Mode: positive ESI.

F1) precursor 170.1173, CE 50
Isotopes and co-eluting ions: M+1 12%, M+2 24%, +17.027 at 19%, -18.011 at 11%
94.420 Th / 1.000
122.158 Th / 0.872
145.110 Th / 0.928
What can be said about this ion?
Composition C9H16NO2+; not identified further. This scan alone may not settle the call. Much of the strong signal is not assigned to this ion. Retention 11.3 min.

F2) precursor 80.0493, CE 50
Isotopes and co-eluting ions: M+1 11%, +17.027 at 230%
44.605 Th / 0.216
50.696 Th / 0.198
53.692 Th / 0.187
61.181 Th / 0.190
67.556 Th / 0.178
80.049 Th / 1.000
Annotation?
Composition C5H6N+; not identified further. Possibly formed in the source. Retention 11.3 min.

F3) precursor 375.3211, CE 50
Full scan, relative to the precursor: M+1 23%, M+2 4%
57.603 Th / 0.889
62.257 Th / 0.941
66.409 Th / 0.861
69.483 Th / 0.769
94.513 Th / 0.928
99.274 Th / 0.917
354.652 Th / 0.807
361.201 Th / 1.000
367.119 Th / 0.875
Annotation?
Composition C20H43N2O4+; not identified further. This scan alone may not settle the call. Much of the strong signal is not assigned to this ion. Retention 11.3 min.

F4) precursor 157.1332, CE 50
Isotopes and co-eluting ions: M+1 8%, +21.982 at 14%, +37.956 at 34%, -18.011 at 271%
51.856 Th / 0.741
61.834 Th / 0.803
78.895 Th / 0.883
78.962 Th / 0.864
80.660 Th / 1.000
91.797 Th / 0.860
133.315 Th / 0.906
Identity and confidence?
Best ion formula, uncertain: C8H17N2O+. This scan alone may not settle the call. Much of the strong signal is not assigned to this ion. Retention 11.3 min.

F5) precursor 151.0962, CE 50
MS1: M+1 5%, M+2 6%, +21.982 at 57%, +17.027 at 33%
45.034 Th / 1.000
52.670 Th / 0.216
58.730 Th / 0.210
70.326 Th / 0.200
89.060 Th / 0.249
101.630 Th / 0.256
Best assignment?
Tentatively Triethylene glycol, OCCOCCOCCO or a related isomer (C6H14O4, [M+H]+). Retention 11.3 min.
Chance of each structure for C6H14O4 [M+H]+: Triethylene glycol, OCCOCCOCCO, p=45%; other, p=55%
Annotated peaks: 89.060 = C4H9O2+ (C2H6O2 lost); 45.034 = C2H5O+ (C4H10O3 lost)

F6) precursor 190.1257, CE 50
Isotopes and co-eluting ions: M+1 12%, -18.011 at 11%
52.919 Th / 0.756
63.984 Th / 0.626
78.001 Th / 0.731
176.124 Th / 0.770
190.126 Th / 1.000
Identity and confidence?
Composition C9H20NOS+; not identified further. This scan alone may not settle the call. Retention 11.3 min.

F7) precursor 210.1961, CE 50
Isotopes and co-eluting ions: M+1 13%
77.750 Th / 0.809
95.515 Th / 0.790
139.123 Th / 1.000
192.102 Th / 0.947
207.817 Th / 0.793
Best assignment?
Best ion formula, uncertain: C12H24N3+. This scan alone may not settle the call. Much of the strong signal is not assigned to this ion. Retention 11.3 min.

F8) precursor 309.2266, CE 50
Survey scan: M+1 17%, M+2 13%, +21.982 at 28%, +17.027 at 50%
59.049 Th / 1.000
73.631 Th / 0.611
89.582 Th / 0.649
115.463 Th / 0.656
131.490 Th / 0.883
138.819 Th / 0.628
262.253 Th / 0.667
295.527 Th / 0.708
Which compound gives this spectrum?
Best ion formula, uncertain: C15H33O6+. Much of the strong signal is not assigned to this ion. Retention 11.3 min.

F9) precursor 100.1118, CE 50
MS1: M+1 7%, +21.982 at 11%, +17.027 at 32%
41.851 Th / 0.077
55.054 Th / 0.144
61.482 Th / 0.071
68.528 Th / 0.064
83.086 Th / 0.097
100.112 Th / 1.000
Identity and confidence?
Composition C6H14N+; not identified further. Retention 11.3 min.
Annotated peaks: 100.112 = precursor; 83.086 = C6H11+ (NH3 lost); 55.054 = C4H7+ (C2H7N lost)

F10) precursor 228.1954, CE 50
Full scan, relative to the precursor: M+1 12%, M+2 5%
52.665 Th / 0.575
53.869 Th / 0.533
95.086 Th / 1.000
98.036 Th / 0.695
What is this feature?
Composition C13H26NO2+; not identified further. This scan alone may not settle the call. Retention 11.3 min.
Annotated peaks: 95.086 = C7H11+ (C6H15NO2 lost)

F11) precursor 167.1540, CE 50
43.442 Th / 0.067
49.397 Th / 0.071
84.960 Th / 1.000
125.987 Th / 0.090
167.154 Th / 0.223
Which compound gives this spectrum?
Reads as inorganic or metal-containing ion. This scan alone may not settle the call. The spectrum may be mixed. Retention 11.3 min.

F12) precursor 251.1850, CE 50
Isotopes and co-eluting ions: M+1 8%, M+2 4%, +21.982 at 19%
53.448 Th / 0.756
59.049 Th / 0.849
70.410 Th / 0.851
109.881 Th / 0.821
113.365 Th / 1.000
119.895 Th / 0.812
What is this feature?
Best ion formula, uncertain: C12H27O5+. This scan alone may not settle the call. Much of the strong signal is not assigned to this ion. Retention 11.3 min.

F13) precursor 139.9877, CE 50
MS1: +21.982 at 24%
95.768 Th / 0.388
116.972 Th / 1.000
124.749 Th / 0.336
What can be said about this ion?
Reads as inorganic or metal-containing ion. This scan alone may not settle the call. Retention 11.3 min.

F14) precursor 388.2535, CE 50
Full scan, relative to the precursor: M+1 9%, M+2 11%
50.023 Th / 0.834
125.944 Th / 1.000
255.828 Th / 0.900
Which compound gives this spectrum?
Best ion formula, uncertain: C16H38NO9+. This scan alone may not settle the call. Much of the strong signal is not assigned to this ion. Retention 11.3 min.

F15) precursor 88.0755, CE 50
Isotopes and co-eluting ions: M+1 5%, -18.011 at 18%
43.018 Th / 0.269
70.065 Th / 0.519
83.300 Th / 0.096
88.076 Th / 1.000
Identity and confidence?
Ion C4H10NO+, likely [M+H]+ of C4H9NO; structure open. Retention 11.4 min.
Chance of each structure for C4H9NO [M+H]+: Dimethylacetamide, CC(=O)N(C)C, p=24%; 3-aminobutan-2-one, CC(=O)C(C)N, p=7%; pyrrolidin-3-ol, OC1CCNC1, p=4%; 2-(1-Aziridinyl)ethanol, OCCN1CC1, p=3%; other, p=62%
Annotated peaks: 88.076 = precursor; 70.065 = C4H8N+ (H2O lost); 43.018 = C2H3O+ (C2H7N lost)

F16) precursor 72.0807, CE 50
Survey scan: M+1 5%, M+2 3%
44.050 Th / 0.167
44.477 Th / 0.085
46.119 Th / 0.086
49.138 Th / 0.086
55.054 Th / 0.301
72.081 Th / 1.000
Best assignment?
Ion C4H10N+, likely [M+H]+ of C4H9N; structure open. Retention 11.4 min.
Chance of each structure for C4H9N [M+H]+: Pyrrolidine, C1CCNC1, p=18%; butan-1-imine, CCCC=N, p=3%; other, p=79%
Annotated peaks: 72.081 = precursor; 55.054 = C4H7+ (NH3 lost); 44.050 = C2H6N+ (C2H4 lost)

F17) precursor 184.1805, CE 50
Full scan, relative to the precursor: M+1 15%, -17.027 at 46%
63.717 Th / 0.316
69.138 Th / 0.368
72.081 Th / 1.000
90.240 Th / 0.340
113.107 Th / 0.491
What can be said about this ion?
Composition C10H22N3+; not identified further. Retention 11.4 min.
Annotated peaks: 113.107 = C6H13N2+ (C4H9N lost); 72.081 = C4H10N+ (C6H12N2 lost)

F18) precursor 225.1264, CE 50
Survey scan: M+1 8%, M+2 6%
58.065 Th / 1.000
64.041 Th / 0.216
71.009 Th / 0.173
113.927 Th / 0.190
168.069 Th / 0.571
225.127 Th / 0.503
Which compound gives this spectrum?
Best ion formula, uncertain: C8H21N2O3S+. Retention 11.4 min.
Annotated peaks: 225.127 = precursor; 168.069 = C5H14NO3S+ (C3H7N lost); 58.065 = C3H8N+ (C5H13NO3S lost)

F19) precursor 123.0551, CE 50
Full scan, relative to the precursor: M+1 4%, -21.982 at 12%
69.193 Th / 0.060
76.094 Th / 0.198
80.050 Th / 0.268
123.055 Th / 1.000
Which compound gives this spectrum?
Ion C6H7N2O+, likely [M+H]+ of C6H6N2O; structure open. This scan alone may not settle the call. Retention 11.4 min.
Chance of each structure for C6H6N2O [M+H]+: Nicotinamide, NC(=O)c1cccnc1, p=39%; Isonicotinamide, NC(=O)c1ccncc1, p=8%; 4H-pyrrolo[1,2-e][1,2,5]oxadiazine, C1=NOc2cccn2C1, p=5%; other, p=48%
Annotated peaks: 123.055 = precursor; 80.050 = C5H6N+ (HNCO lost)

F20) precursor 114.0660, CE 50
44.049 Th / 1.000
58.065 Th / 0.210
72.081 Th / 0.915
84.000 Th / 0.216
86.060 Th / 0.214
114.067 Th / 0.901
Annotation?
No annotation. The spectrum may be mixed. Retention 11.4 min.

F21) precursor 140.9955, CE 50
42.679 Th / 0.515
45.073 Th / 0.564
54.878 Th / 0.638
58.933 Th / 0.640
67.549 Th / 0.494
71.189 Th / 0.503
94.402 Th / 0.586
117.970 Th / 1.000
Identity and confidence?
Reads as inorganic or metal-containing ion. The spectrum may be mixed. Retention 11.4 min.

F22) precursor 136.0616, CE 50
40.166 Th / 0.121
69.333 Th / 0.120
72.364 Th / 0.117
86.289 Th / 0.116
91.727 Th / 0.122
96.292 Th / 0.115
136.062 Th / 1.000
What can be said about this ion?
Best ion formula, uncertain: C5H6N5+. This scan alone may not settle the call. Retention 11.4 min.

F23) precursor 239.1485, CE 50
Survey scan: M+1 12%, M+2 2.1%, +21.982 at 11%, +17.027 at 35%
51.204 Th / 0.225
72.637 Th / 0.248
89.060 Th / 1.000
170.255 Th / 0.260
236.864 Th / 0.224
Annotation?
Composition C10H23O6+; not identified further. This scan alone may not settle the call. Retention 11.4 min.
Chance of each structure for C10H22O6 [M+H]+: pentaethylene glycol, OCCOCCOCCOCCOCCO, p=38%; other, p=62%
Annotated peaks: 89.060 = C4H9O2+ (C6H14O4 lost)

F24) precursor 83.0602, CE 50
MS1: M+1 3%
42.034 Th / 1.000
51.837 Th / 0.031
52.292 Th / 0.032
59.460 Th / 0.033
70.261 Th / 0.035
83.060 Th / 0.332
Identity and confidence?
Composition C4H7N2+; not identified further. This scan alone may not settle the call. Retention 11.4 min.
Annotated peaks: 83.060 = precursor; 42.034 = C2H4N+ (C2H3N lost)

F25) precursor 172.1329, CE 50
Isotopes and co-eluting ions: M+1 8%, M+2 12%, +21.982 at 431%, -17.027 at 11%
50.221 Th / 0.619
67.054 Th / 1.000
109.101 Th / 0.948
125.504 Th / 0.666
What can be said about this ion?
Composition C9H18NO2+; not identified further. Retention 11.4 min.
Annotated peaks: 109.101 = C8H13+ (CH5NO2 lost); 67.054 = C5H7+ (C4H11NO2 lost)

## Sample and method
MS platform: Thermo Orbitrap Exploris 240
Run type: blank
Study: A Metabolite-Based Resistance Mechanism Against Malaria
